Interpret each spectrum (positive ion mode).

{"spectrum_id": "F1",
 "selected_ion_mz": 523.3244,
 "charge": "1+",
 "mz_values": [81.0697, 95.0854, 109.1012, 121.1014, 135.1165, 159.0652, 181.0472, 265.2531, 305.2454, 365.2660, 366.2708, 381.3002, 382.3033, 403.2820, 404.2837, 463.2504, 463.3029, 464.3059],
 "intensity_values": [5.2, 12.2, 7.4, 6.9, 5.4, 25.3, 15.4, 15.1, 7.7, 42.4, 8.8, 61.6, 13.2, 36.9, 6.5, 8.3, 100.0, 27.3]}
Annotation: Likely formula C27H48O8 ([M+Na]+, ion C27H48NaO8+). Retention time: 1286 s.
Peak formulas, by exact mass: 463.3029 C25H44NaO6+ loss of C2H4O2; 403.2820 C23H40NaO4+; 381.3002 C23H41O4+; 365.2660 C20H38NaO4+; 305.2454 C18H34NaO2+; 265.2531 C18H33O+; 181.0472 C7H10NaO4+; 159.0652 C7H11O4+; 135.1165 C10H15+; 121.1014 C9H13+; 109.1012 C8H13+; 95.0854 C7H11+; 81.0697 C6H9+
Possible structures for C27H48O8 [M+Na]+ (probability): 2,3-diacetyloxypropyl 12-acetyloxyoctadecanoate, CCCCCCC(CCCCCCCCCCC(=O)OCC(COC(C)=O)OC(C)=O)OC(C)=O 30%; 1,3-diacetyloxypropan-2-yl 12-acetyloxyoctadecanoate, CCCCCCC(CCCCCCCCCCC(=O)OC(COC(C)=O)COC(C)=O)OC(C)=O 13%; CCCCCCCC(CCCCCCCCCC(=O)OCC(COC(C)=O)OC(C)=O)OC(C)=O 10%; 2,3-diacetyloxypropyl 10-acetyloxyoctadecanoate, CCCCCCCCC(CCCCCCCCC(=O)OCC(COC(C)=O)OC(C)=O)OC(C)=O 5%; 2,3-diacetyloxypropyl 3-acetyloxyoctadecanoate, CCCCCCCCCCCCCCCC(CC(=O)OCC(COC(C)=O)OC(C)=O)OC(C)=O 4%; something else 38%

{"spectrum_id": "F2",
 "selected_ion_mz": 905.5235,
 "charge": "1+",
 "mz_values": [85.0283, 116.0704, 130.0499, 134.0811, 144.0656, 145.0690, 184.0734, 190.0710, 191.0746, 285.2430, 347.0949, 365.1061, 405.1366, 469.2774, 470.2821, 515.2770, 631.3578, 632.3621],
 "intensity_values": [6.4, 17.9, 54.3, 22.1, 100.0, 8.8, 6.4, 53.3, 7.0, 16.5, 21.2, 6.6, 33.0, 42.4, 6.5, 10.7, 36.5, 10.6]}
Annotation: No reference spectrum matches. No formula scored well. Low-mass fragments fit 144.0656 C6H10NO3+, 134.0811 C5H12NO3+, 130.0499 C5H8NO3+, 116.0704 C5H10NO2+, 85.0283 C4H5O2+. Retention time: 1288 s.

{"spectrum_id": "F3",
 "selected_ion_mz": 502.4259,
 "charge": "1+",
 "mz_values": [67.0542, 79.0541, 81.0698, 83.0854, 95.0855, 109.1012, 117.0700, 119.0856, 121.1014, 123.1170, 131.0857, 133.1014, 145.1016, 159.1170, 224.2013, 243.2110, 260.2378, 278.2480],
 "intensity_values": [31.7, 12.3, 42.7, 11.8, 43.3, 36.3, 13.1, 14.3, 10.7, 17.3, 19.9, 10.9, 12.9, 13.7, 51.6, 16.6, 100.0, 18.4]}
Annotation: Ion formula probably C32H56NO3+. Retention time: 1317 s.
Peak formulas, by exact mass: 278.2480 C18H32NO+; 260.2378 C18H30N+; 243.2110 C18H27+; 224.2013 C14H26NO+; 159.1170 C12H15+; 145.1016 C11H13+; 133.1014 C10H13+; 131.0857 C10H11+; 123.1170 C9H15+; 121.1014 C9H13+; 119.0856 C9H11+; 117.0700 C9H9+; 109.1012 C8H13+; 95.0855 C7H11+; 83.0854 C6H11+; 81.0698 C6H9+; 79.0541 C6H7+; 67.0542 C5H7+

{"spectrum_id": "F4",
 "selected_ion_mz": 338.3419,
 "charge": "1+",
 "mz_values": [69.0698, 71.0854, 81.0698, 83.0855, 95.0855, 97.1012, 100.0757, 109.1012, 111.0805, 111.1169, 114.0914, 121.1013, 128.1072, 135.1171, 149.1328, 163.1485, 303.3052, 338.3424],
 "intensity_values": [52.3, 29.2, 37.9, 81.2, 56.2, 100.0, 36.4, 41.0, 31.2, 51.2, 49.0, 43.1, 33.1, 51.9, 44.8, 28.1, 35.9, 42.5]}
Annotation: Likely formula C22H43NO ([M+H]+, ion C22H44NO+). Retention time: 1329 s.
Peak formulas, by exact mass: 338.3424 C22H44NO+ precursor; 303.3052 C22H39+ loss of H2O + NH3; 163.1485 C12H19+; 149.1328 C11H17+; 135.1171 C10H15+; 128.1072 C7H14NO+; 121.1013 C9H13+; 114.0914 C6H12NO+; 111.1169 C8H15+; 111.0805 C7H11O+; 109.1012 C8H13+; 100.0757 C5H10NO+; 97.1012 C7H13+; 95.0855 C7H11+; 83.0855 C6H11+; 81.0698 C6H9+; 71.0854 C5H11+; 69.0698 C5H9+

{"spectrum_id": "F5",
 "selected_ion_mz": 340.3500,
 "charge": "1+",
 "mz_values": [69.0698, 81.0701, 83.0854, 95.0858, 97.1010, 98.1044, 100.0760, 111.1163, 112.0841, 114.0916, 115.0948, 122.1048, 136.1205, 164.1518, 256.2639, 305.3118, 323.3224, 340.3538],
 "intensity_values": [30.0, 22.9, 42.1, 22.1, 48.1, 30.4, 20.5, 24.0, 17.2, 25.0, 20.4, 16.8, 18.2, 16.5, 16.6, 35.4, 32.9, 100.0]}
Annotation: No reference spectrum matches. No formula scored well. Precursor loses NH3 to 323.3224, H2O + NH3 to 305.3118. Low-mass fragments fit 114.0916 C6H12NO+, 111.1163 C8H15+, 100.0760 C5H10NO+, 97.1010 C7H13+, 95.0858 C7H11+, 83.0854 C6H11+, 81.0701 C6H9+, 69.0698 C5H9+. Retention time: 1330 s.

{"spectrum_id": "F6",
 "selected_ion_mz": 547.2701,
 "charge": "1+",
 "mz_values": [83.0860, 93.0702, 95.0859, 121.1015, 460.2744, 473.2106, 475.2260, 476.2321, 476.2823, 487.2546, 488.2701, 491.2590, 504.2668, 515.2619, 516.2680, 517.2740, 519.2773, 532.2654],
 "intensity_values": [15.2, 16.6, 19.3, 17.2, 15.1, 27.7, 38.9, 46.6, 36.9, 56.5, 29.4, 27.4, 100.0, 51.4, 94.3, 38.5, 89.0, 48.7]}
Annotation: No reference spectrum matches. No formula scored well. Low-mass fragments fit 121.1015 C9H13+, 95.0859 C7H11+, 93.0702 C7H9+, 83.0860 C6H11+. Retention time: 1331 s.

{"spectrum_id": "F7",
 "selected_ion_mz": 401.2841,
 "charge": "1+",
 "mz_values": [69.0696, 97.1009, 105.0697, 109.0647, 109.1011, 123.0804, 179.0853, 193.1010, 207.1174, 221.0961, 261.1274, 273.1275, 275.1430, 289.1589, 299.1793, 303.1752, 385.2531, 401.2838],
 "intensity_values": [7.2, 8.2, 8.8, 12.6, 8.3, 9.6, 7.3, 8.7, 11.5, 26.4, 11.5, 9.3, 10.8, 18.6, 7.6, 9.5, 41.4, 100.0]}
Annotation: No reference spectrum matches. Tentative formulas, best first: C29H37O+, score 0.89. If C29H37O+: peaks explained: 385.2531 C28H33O+, 303.1752 C22H23O+, 299.1793 C23H23+, 289.1589 C21H21O+, 275.1430 C20H19O+, 273.1275 C20H17O+, 261.1274 C19H17O+, 221.0961 C16H13O+, 207.1174 C16H15+, 193.1010 C15H13+, 179.0853 C14H11+, 123.0804 C8H11O+, 109.1011 C8H13+, 109.0647 C7H9O+, 105.0697 C8H9+, 97.1009 C7H13+, 69.0696 C5H9+. Retention time: 1339 s.

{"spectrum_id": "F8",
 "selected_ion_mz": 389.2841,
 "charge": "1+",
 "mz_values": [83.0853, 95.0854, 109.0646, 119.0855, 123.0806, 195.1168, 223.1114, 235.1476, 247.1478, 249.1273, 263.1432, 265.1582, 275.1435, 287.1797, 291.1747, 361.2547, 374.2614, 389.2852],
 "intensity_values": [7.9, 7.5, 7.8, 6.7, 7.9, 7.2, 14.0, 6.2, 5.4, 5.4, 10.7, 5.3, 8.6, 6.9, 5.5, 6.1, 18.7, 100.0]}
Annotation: Ion formula probably C28H37O+. This ion alone may not settle the call. Retention time: 1339 s.
Peak formulas, by exact mass: 389.2852 C28H37O+ precursor; 374.2614 C27H34O+•; 291.1747 C21H23O+ loss of C7H14; 287.1797 C22H23+; 275.1435 C20H19O+; 265.1582 C19H21O+; 263.1432 C19H19O+; 249.1273 C18H17O+; 247.1478 C19H19+; 235.1476 C18H19+; 223.1114 C16H15O+; 195.1168 C15H15+; 123.0806 C8H11O+; 119.0855 C9H11+; 109.0646 C7H9O+; 95.0854 C7H11+; 83.0853 C6H11+

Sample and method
Source given for the study: environmental samples
Instrument: Q Exactive
Preparation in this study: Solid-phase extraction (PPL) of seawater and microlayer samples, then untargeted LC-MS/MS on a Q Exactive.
Material: total organic matter
Setting: seaspray mesocosm
Extract: solid-phase extraction (PPL)
Dataset: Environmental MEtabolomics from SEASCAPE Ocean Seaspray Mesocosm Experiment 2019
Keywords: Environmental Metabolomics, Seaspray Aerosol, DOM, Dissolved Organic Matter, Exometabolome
